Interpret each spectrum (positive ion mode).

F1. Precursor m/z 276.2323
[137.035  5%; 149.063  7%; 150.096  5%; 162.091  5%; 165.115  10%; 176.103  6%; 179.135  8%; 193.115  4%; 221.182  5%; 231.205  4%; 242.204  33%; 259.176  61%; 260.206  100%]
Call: Composition C18H30NO+; not identified further. A better scan would help confirm this. Some main peaks are unassigned, so the spectrum may be mixed. tR 534 s.

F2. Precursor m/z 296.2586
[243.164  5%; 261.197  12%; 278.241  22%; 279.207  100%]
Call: Ion formula probably C18H34NO2+. Some main peaks are unassigned, so the spectrum may be mixed. tR 585 s.

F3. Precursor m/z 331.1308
[101.060  5% [C5H9O2+]; 175.016  100% [C6H8O4P+]; 227.047  8% [C10H12O4P+]; 231.078  16% [C10H16O4P+]; 275.069  15% [C11H16O6P+]; 331.130  39% [precursor]]
Call: Ion formula probably C15H24O6P+. tR 561 s.
Candidates for C15H23O6P [M+H]+, with the chance of each: CCCCOP(=O)(OCC1(CO)COC1)Oc1ccccc1 (in silico): 15%; other: 85%

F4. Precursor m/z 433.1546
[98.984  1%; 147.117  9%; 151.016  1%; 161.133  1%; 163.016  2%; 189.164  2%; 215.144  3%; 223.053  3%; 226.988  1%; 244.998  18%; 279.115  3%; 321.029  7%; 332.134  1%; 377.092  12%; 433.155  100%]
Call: Formula candidates: C19H31O7P2+, score 0.37. Precursor loses C4H8 to 377.092. Low-mass fragments fit 161.133 C12H17+, 147.117 C11H15+. tR 566 s.

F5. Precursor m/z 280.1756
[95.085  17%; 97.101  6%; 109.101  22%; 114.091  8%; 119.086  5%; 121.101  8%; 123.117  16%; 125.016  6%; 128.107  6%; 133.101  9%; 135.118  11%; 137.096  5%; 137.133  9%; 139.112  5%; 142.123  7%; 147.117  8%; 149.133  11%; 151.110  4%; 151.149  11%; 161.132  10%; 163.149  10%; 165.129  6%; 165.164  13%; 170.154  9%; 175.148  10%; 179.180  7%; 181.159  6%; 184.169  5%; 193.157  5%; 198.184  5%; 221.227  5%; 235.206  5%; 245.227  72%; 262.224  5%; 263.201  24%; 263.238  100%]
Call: Ion formula probably C12H26NO6+. This spectrum alone may not be enough to confirm it. tR 539 s.

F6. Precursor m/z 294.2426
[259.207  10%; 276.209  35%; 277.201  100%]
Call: Composition C18H32NO2+; not identified further. A better scan would help confirm this. tR 586 s.

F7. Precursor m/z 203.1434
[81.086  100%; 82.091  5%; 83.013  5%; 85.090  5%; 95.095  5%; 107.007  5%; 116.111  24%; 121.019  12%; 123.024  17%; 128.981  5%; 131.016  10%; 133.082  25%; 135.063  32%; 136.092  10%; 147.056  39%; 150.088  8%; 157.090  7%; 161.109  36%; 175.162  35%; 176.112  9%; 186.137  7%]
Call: Composition C14H19O+; not identified further. A better scan would help confirm this. Some main peaks are unassigned, so the spectrum may be mixed. tR 579 s.

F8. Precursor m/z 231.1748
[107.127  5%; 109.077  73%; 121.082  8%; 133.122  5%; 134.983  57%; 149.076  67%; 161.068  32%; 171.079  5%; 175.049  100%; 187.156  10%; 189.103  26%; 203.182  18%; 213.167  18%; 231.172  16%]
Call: Composition C16H23O+; not identified further. A better scan would help confirm this. Some main peaks are unassigned, so the spectrum may be mixed. tR 570 s.

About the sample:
Organism: Homo sapiens
Mass spectrometer: LTQ Orbitrap Velos
Preparation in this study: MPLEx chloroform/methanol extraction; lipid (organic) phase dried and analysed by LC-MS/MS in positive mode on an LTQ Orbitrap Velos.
Sample metadata: treatment: MERS-CoV delta16 mutant infection; method: lipidomics, positive mode; time: 24 hours; material: Calu-3 2B4 cells
Study: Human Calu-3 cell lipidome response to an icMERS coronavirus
